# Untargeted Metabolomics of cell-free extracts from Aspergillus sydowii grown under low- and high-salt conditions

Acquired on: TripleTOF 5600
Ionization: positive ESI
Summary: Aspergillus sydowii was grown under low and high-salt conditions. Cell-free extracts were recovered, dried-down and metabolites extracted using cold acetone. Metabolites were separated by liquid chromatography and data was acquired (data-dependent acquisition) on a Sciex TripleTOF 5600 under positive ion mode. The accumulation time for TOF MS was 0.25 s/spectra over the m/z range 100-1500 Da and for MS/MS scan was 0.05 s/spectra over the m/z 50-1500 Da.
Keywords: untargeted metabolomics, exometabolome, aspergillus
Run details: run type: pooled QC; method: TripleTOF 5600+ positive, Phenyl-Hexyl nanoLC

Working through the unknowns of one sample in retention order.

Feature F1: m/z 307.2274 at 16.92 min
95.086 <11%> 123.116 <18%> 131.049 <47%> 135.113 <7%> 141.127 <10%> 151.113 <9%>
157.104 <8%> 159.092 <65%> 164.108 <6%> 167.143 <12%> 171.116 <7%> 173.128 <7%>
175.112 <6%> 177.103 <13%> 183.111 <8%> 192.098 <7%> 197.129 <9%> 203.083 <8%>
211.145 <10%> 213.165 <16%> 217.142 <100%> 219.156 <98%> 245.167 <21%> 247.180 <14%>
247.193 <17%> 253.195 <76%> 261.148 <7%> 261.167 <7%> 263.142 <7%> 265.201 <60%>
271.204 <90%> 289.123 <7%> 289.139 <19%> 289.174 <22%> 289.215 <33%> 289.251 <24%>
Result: Likely formula C19H30O3 ([M+H]+, ion C19H31O3+).

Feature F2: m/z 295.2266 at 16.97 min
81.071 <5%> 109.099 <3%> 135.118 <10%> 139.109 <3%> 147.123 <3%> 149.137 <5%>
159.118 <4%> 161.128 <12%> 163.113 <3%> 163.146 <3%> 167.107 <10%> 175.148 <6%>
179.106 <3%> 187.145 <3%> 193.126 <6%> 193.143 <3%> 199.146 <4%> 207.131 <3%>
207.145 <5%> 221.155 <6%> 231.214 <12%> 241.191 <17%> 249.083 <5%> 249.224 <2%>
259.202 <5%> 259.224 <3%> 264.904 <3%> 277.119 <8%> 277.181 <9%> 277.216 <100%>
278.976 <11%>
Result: Likely formula C18H30O3 ([M+H]+, ion C18H31O3+).
Ranked candidates for C18H30O3 [M+H]+: OPC-8, CCC=CCC1C(=O)CCC1CCCCCCCC(=O)O 14%; other 86%
Peaks: 81.071 = C6H9+; 135.118 = C10H15+ loss of C8H16O3; 167.107 = C10H15O2+ loss of C8H16O; 175.148 = C13H19+ loss of C5H12O3; 221.155 = C14H21O2+ loss of C4H10O; 277.216 = C18H29O2+ loss of H2O

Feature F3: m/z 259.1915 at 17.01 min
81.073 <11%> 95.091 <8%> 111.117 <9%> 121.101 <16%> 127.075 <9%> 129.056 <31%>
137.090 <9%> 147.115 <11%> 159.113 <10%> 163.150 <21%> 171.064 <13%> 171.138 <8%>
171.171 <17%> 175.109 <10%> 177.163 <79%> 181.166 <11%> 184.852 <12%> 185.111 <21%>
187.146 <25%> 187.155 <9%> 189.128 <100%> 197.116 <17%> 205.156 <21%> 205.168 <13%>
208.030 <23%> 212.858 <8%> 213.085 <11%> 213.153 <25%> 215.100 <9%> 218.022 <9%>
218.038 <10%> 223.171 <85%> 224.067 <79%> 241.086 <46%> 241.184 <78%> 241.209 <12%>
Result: [M+H]+ of C14H26O4; a weak lead is Tetradecanedioic acid, O=C(O)CCCCCCCCCCCCC(=O)O or something close to it.

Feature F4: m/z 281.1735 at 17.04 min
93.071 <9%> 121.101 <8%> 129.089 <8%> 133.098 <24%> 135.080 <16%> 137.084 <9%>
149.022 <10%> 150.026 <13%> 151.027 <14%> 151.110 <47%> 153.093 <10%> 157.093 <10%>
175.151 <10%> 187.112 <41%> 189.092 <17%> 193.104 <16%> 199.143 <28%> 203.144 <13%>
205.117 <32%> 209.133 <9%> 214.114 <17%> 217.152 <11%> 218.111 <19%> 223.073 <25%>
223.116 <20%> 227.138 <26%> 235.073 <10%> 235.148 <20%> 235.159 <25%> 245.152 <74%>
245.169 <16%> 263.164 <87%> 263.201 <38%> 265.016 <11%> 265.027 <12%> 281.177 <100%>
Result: Ion formula probably C16H25O4+.

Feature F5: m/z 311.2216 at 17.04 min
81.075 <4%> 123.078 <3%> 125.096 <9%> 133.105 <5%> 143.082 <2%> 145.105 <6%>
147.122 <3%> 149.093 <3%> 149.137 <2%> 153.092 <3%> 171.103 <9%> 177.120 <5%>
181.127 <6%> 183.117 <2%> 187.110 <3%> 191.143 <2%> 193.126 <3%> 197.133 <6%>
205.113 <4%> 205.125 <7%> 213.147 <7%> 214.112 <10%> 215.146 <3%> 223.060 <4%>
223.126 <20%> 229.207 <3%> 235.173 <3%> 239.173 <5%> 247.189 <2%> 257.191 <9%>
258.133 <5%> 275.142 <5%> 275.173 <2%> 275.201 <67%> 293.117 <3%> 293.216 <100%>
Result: Likely formula C18H30O4 ([M+H]+, ion C18H31O4+). Much of the strong signal is not assigned to this ion.

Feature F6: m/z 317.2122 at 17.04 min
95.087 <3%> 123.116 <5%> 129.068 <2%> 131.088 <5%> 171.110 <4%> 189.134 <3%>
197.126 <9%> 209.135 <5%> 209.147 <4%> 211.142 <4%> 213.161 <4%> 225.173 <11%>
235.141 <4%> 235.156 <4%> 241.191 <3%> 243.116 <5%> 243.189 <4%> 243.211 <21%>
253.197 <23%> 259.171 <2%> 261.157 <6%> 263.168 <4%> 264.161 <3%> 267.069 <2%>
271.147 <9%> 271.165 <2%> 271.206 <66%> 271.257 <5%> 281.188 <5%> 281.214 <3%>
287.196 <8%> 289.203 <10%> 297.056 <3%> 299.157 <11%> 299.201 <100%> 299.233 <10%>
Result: Neutral losses: H2O to 299.201, CH2O2 to 271.206, CH2O2 + H2O to 253.197, C2H2O3 to 243.211. Candidate ion formulas, none certain: C20H29O3+, score 0.86. Under C20H29O3+: peaks explained: 299.201 C20H27O2+, 271.206 C19H27O+, 253.197 C19H25+, 243.211 C18H27+, 123.116 C9H15+. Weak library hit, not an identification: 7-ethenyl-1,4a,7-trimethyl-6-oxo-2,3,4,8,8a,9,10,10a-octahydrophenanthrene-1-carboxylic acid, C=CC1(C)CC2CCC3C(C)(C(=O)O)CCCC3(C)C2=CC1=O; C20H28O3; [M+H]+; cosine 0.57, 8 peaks.

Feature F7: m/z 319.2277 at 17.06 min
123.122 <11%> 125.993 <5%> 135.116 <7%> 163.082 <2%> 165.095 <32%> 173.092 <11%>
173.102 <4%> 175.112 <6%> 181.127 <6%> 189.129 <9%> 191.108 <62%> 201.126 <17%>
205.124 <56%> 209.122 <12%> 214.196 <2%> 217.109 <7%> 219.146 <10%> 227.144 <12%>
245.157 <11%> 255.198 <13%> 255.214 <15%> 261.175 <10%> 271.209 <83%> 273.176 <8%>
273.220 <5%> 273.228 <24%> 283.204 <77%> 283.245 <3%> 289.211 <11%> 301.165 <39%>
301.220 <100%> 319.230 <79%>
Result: Likely formula C20H30O3 ([M+H]+, ion C20H31O3+).
Peaks: 135.116 = C10H15+ loss of C10H16O3; 175.112 = C12H15O+ loss of C8H16O2; 189.129 = C13H17O+ loss of C7H14O2; 191.108 = C12H15O2+ loss of C8H16O; 201.126 = C14H17O+ loss of C6H14O2; 205.124 = C13H17O2+ loss of C7H14O; 245.157 = C16H21O2+ loss of C4H10O; 255.198 = C15H27O3+ loss of C5H4; 271.209 = C19H27O+ loss of CH4O2; 273.220 = C19H29O+ loss of CH2O2; 283.204 = C20H27O+ loss of 2 H2O; 301.220 = C20H29O2+ loss of H2O; 319.230 = precursor

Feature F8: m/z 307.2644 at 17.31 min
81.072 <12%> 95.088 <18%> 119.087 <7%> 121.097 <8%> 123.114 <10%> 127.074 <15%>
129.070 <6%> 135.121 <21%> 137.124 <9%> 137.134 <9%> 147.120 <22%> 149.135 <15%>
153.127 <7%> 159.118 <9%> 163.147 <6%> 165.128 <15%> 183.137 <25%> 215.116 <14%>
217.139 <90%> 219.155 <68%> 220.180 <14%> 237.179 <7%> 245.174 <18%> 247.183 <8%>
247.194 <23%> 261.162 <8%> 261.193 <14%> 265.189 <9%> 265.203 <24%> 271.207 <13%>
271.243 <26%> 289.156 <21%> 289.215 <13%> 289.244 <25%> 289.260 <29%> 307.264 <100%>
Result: Ion formula C20H35O2+; adduct and structure open. A better scan would help confirm this. Much of the strong signal is not assigned to this ion.
